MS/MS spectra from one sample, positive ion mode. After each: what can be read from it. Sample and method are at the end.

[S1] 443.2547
72.0329   24
82.9696   20
108.0808   23
118.0949   20
144.0810   148 = C10H10N+
158.0964   139 = C11H12N+
167.0702   33 = C9H11O3+
170.0963   42 = C12H12N+
184.0992   30
214.8118   22
220.1125   79 = C16H14N+
222.1288   27 = C16H16N+
226.0874   29 = C14H12NO2+
248.1074   37
250.1476   32
251.1542   134 = C17H19N2+
252.1618   104 = C17H20N2+•
267.1487   34 = C17H19N2O+
278.1175   66
280.1332   109 = C18H18NO2+
282.1710   35 = C15H24NO4+
282.2646   26
290.1176   46
291.1471   29
292.1328   28
309.1599   62 = C19H21N2O2+
323.1783   34
341.1849   198
351.1712   157
369.1804   389 = C21H25N2O4+ (loss of C4H10O)
421.0443   27
425.2430   602 = C25H33N2O4+ (loss of H2O)
443.2545   1000 = C25H35N2O5+ precursor
Interpretation: Ion C25H35N2O5+, likely [M+H]+ of C25H34N2O5; structure open. tR 353 s.

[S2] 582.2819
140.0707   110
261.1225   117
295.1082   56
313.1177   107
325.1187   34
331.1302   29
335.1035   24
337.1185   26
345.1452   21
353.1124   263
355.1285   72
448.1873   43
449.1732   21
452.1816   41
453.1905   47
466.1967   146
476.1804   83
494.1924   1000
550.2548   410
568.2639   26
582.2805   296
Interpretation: Neutral losses: CH4O to 550.2548. Small ions: 140.0707 C7H10NO2+. tR 355 s.

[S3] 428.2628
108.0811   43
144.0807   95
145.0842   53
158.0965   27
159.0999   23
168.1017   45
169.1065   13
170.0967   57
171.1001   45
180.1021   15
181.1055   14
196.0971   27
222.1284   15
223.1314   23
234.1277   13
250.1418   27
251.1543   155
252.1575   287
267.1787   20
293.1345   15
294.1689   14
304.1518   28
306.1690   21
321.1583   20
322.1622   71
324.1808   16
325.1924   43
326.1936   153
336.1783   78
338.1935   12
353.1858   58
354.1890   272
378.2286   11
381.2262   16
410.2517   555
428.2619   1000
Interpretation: Tentative composition C25H35N2O4+. What was isolated is the M+1 isotope of that ion. tR 356 s.

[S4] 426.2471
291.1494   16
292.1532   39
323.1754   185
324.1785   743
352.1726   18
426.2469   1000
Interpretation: Composition C25H33N2O4+; not identified further. What was isolated is the M+1 isotope of that ion. tR 361 s.

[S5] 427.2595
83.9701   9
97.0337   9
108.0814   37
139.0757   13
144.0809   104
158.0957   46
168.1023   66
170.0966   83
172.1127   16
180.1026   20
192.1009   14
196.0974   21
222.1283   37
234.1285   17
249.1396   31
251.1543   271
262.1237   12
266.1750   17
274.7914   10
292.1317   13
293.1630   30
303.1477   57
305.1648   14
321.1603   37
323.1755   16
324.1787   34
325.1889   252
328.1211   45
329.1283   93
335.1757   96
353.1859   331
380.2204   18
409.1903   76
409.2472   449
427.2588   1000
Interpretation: Ion C25H35N2O4+, likely [M+H]+ of C25H34N2O4; structure open. tR 362 s.

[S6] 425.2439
170.0960   56 = C12H12N+
234.1277   20
263.1541   105 = C18H19N2+
280.1334   72 = C18H18NO2+
291.1488   102 = C19H19N2O+
294.1485   154 = C19H20NO2+
306.1490   21
323.1754   1000 = C20H23N2O2+
351.1707   54 = C21H23N2O3+ (loss of C4H10O)
425.2434   883 = C25H33N2O4+ precursor
Interpretation: Ion C25H33N2O4+, likely [M+H]+ of C25H32N2O4; structure open. tR 363 s.

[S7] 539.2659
130.0655   32
144.0810   68 = C10H10N+
166.0864   79 = C9H12NO2+
168.0804   31
170.0961   285 = C12H12N+
171.0918   44 = C11H11N2+
188.0707   74 = C11H10NO2+
222.1279   42 = C16H16N+
224.0922   28
249.1384   91 = C17H17N2+
251.1541   1000 = C17H19N2+
303.1494   113 = C20H19N2O+
305.1650   42 = C20H21N2O+
309.1586   33
335.1750   428 = C21H23N2O2+
353.1488   108
434.2228   56 = C29H28N3O+
463.2480   49
507.2398   138 = C31H31N4O3+ (loss of CH4O)
521.8699   32
539.2649   523 = C32H35N4O4+ precursor
Interpretation: Ion C32H35N4O4+, likely [M+H]+ of C32H34N4O4; structure open. tR 363 s.
Possible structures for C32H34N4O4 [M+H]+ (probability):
- CC=C1CN2CCc3c([nH]c4ccccc34)C2CC1C(C(=O)OC)C1NC(C(=O)O)Cc2c1[nH]c1ccccc21 (in silico) (0.15)
- other (0.85)

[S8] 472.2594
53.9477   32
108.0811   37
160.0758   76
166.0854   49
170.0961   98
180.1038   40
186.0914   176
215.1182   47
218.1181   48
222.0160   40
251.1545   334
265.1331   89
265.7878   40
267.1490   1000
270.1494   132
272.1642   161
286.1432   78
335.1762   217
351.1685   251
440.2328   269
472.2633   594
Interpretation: Neutral losses: CH4O to 440.2328. Small ions: 170.0961 C12H12N+. Formula candidates: C29H34N3O3+, score 0.30. tR 364 s.

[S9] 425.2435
59.0499   42 = C3H7O+
105.0703   74 = C8H9+
117.0911   16
144.0807   11
166.0866   14
170.0963   34 = C12H12N+
185.1075   59 = C12H13N2+
186.1102   12
246.1278   9
263.1545   49 = C18H19N2+
264.1622   13
266.1169   9
280.1326   42 = C18H18NO2+
291.1492   56 = C19H19N2O+
294.1489   80 = C19H20NO2+
306.1479   11
319.1448   12
323.1753   414 = C20H23N2O2+
332.6542   109
333.1564   113
333.6573   11
351.1703   146 = C21H23N2O3+ (loss of C4H10O)
425.2435   1000 = C25H33N2O4+ precursor
Interpretation: Tentative composition C25H33N2O4+. tR 367 s.

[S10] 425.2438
59.0499   125 = C3H7O+
105.0701   46 = C8H9+
117.0913   90 = C6H13O2+
170.0964   64 = C12H12N+
175.1323   28
180.1012   29
185.1070   46 = C12H13N2+
263.1540   55 = C18H19N2+
280.1331   69 = C18H18NO2+
291.1499   38
294.1487   133 = C19H20NO2+
323.1752   1000 = C20H23N2O2+
329.0924   21
332.6544   89
333.1559   92
351.1696   66 = C21H23N2O3+ (loss of C4H10O)
425.2436   553 = C25H33N2O4+ precursor
Interpretation: Ion C25H33N2O4+, likely [M+H]+ of C25H32N2O4; structure open. tR 368 s.

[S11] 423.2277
183.0911   17
247.1222   18
289.1333   119 = C19H17N2O+
321.1596   709 = C20H21N2O2+
349.1543   193 = C21H21N2O3+ (loss of C4H10O)
423.2276   1000 = C25H31N2O4+ precursor
Interpretation: Ion C25H31N2O4+, likely [M+H]+ of C25H30N2O4; structure open. tR 368 s.

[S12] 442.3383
99.0809   49 = C6H11O+
101.0964   55 = C6H13O+
115.0757   51 = C6H11O2+
117.0912   1000 = C6H13O2+
175.1328   482 = C9H19O3+
230.9448   23
233.1744   139 = C12H25O4+
237.2110   20
240.0981   25
251.1847   47 = C12H27O5+
264.1575   24
291.2167   27
308.1448   27
323.1716   27
338.0873   35
338.1219   23
339.1696   174
340.1733   661
354.0959   21
407.6901   21
425.3095   180
Interpretation: [M+NH4]+ of C21H44O8, probably PPG (7), CC(O)COC(C)COC(C)COC(C)COC(C)COC(C)COC(C)CO. Class: Organooxygen compounds. tR 368 s.
Possible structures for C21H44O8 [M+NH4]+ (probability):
- PPG (7), CC(O)COC(C)COC(C)COC(C)COC(C)COC(C)COC(C)CO (0.72)
- CC(O)COCC(C)OCC(C)OCC(C)OCC(C)OCC(C)OCC(C)O (0.04)
- other (0.24)

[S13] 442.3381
99.0809   62 = C6H11O+
101.0964   43 = C6H13O+
115.0756   49 = C6H11O2+
117.0912   1000 = C6H13O2+
175.1328   491 = C9H19O3+
233.1747   156 = C12H25O4+
251.1841   60
291.2174   23
308.1461   23
309.2257   20
339.1702   80
340.1731   301
425.3110   198 = C21H45O8+ (loss of NH3)
Interpretation: [M+NH4]+ of C21H44O8, probably PPG (7), CC(O)COC(C)COC(C)COC(C)COC(C)COC(C)COC(C)CO. Class: Organooxygen compounds. tR 369 s.
Possible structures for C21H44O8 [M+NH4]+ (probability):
- PPG (7), CC(O)COC(C)COC(C)COC(C)COC(C)COC(C)COC(C)CO (0.74)
- CC(O)COCC(C)OCC(C)OCC(C)OCC(C)OCC(C)OCC(C)O (0.04)
- other (0.22)

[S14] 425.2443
57.0343   33
59.0500   469 = C3H7O+
117.0913   208 = C6H13O2+
144.0810   86 = C10H10N+
158.0964   23
166.0865   31
170.0966   185 = C12H12N+
175.1332   41 = C9H19O3+
180.1016   36
223.1228   48 = C15H15N2+
234.1277   23
247.1358   21
249.1387   115 = C17H17N2+
251.1543   199 = C17H19N2+
263.1542   158 = C18H19N2+
264.1617   27
267.1492   165 = C17H19N2O+
280.1334   122 = C18H18NO2+
291.1489   104 = C19H19N2O+
292.1336   22
294.1490   265 = C19H20NO2+
306.1480   46
319.1455   23
323.1754   1000 = C20H23N2O2+
351.1703   707 = C21H23N2O3+ (loss of C4H10O)
425.2436   769 = C25H33N2O4+ precursor
Interpretation: Tentative composition C25H33N2O4+. tR 370 s.

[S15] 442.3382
99.0810   32
101.0964   43 = C6H13O+
115.0757   54 = C6H11O2+
117.0913   1000 = C6H13O2+
175.1330   461 = C9H19O3+
233.1748   148 = C12H25O4+
251.1850   49 = C12H27O5+
266.1716   21
291.2146   23
339.1689   37
340.1734   158
424.2624   27
425.3109   176 = C21H45O8+ (loss of NH3)
Interpretation: [M+NH4]+ of C21H44O8, probably PPG (7), CC(O)COC(C)COC(C)COC(C)COC(C)COC(C)COC(C)CO. Class: Organooxygen compounds. tR 371 s.
Possible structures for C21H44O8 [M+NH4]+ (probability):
- PPG (7), CC(O)COC(C)COC(C)COC(C)COC(C)COC(C)COC(C)CO (0.75)
- CC(O)COCC(C)OCC(C)OCC(C)OCC(C)OCC(C)OCC(C)O (0.04)
- other (0.21)

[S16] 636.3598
55.0550   27
67.0549   49 = C5H7+
69.0707   46 = C5H9+
79.0548   93 = C6H7+
81.0705   87 = C6H9+
83.0858   27
85.0289   46 = C4H5O2+
93.0704   154 = C7H9+
95.0862   99 = C7H11+
97.1018   31
105.0703   23
107.0858   142 = C8H11+
109.1016   80 = C8H13+
119.0856   34
121.1015   262 = C9H13+
123.1171   33
127.0391   40
133.1013   67 = C10H13+
135.1169   357 = C10H15+
145.0496   56 = C6H9O4+
145.1017   31
147.1169   57 = C11H15+
149.1326   156 = C11H17+
159.1168   37
163.0610   28
163.1481   54 = C12H19+
173.1328   23
175.1481   26
185.1330   37
193.1603   22
195.1389   22
213.1631   22
235.1690   49 = C15H23O2+
241.1943   20
259.2062   53 = C18H27O+
277.2162   1000 = C18H29O2+
Interpretation: Tentative composition C30H54NO13+. tR 371 s.

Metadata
Organism: Hedera canariensis
Mass spectrometer: Orbitrap Fusion
Setting: botanical garden, adult live plants
Material: leaf
Data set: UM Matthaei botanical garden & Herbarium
